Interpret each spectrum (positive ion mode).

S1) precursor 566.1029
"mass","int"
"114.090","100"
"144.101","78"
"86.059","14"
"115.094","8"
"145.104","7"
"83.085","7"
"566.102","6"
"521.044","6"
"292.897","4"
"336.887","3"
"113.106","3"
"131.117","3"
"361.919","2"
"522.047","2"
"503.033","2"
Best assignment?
Low-mass fragments fit 144.101 C7H14NO2+, 114.090 C6H12NO+, 86.059 C4H8NO+, 83.085 C6H11+. No formula scored well. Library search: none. It comes off at 5.5 min.

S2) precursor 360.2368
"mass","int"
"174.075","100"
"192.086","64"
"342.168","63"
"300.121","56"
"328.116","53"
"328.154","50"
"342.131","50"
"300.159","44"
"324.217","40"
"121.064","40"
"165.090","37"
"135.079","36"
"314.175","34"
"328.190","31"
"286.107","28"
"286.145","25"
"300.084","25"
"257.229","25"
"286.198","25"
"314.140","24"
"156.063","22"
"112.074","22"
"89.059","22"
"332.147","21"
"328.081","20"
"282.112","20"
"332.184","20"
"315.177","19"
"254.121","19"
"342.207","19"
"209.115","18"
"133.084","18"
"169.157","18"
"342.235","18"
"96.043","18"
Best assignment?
Best ion formula, uncertain: C18H34NO6+. It comes off at 5.7 min.

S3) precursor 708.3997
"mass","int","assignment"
"117.054","100","C5H9O3+"
"161.080","10","C7H13O4+"
"452.189","5",""
"65.074","4",""
"483.428","3",""
"101.140","3",""
"607.775","3",""
"196.832","3",""
"397.229","3",""
"205.101","3",""
"357.305","3",""
"145.861","3",""
"138.998","3",""
"129.852","3",""
"531.281","3",""
"69.931","3",""
"673.453","3",""
Annotation?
[M+NH4]+ of C30H58O17, probably O=C(O)CCOCCOCCOCCOCCOCCOCCOCCOCCOCCOCCOCCOCCOCCC(=O)O. Class: Carboxylic acids and derivatives. It comes off at 5.6 min.
Chance of each structure for C30H58O17 [M+NH4]+: O=C(O)CCOCCOCCOCCOCCOCCOCCOCCOCCOCCOCCOCCOCCOCCC(=O)O, p=70%; not listed, p=30%

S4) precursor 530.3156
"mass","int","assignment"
"117.054","100","C5H9O3+"
"131.069","64","C6H11O3+"
"159.065","33","C7H11O4+"
"103.038","32","C4H7O3+"
"161.080","15","C7H13O4+"
"470.154","10",""
"461.315","8",""
"105.929","8",""
"409.861","8",""
"83.031","8",""
"139.075","7","C8H11O2+"
"175.096","7","C8H15O4+"
"251.926","7",""
"65.946","7",""
"484.185","7",""
"276.956","7",""
"74.073","6",""
"182.850","6",""
"68.068","6",""
What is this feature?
Best ion formula, uncertain: C23H48NO12+. It comes off at 5.5 min.

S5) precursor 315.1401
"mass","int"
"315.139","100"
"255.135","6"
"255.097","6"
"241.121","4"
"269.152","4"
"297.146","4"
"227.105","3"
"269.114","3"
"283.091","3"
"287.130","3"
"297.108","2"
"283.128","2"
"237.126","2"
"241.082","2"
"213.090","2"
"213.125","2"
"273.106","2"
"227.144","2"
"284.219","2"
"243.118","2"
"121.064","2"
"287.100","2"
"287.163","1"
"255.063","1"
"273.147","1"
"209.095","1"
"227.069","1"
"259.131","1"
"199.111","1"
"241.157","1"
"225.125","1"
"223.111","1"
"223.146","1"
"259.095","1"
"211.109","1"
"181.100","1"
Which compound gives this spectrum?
Low-mass fragments fit 121.064 C8H9O+. No formula scored well. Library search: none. It comes off at 5.7 min.

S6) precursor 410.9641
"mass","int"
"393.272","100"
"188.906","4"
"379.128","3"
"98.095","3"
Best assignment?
Reads as inorganic or metal-containing ion. This scan alone may not settle the call. It comes off at 5.7 min.

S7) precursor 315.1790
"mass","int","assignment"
"121.064","100","C8H9O+"
"255.135","36",""
"165.090","35","C10H13O2+"
"255.097","33",""
Identity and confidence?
Best ion formula, uncertain: C16H27O6+. It comes off at 5.7 min.

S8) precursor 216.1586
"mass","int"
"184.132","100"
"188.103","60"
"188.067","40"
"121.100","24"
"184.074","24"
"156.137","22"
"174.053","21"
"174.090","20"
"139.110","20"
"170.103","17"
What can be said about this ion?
Ion C11H22NO3+, likely [M+H]+ of C11H21NO3; structure open. It comes off at 5.7 min.

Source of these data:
Source given for the study: environmental samples
Acquired on: LTQ Orbitrap Elite
Material: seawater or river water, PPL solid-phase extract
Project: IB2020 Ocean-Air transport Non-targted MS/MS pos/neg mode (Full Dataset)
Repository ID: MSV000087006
